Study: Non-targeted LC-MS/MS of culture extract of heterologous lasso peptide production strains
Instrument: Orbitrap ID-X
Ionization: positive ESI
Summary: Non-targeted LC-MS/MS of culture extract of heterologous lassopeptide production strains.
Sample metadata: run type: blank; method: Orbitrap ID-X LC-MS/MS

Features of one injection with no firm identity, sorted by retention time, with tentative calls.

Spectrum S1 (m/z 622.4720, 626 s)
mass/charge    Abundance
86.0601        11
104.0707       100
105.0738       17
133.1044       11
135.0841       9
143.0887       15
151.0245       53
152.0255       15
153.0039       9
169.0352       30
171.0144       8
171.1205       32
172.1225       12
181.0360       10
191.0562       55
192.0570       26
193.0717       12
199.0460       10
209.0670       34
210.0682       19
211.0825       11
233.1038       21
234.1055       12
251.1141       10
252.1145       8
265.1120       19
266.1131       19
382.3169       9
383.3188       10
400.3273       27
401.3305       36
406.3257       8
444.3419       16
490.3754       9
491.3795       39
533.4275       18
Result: Fragments with one fitting formula: 104.0707 C4H10NO2+, 86.0601 C4H8NO+. No confident formula. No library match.

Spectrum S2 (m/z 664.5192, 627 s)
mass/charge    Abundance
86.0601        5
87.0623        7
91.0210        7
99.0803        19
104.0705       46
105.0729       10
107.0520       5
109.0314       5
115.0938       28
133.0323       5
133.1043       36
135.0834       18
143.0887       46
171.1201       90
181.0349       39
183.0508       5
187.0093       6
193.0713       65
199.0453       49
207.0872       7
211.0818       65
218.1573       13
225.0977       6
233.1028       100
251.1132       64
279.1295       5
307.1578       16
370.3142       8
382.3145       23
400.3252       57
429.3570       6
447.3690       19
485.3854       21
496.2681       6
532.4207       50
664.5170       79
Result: Fragments with one fitting formula: 104.0705 C4H10NO2+, 86.0601 C4H8NO+. No confident formula. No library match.

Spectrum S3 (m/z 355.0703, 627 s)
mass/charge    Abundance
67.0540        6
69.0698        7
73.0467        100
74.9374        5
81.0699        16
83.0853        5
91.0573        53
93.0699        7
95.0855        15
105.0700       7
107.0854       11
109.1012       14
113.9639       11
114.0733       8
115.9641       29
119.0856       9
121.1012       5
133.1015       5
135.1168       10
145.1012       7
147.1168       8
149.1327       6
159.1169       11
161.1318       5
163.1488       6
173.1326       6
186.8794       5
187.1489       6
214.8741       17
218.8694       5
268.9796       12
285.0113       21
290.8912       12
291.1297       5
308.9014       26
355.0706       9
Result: Likely siloxane background ion. A better scan would help confirm this. (p = 0.93)
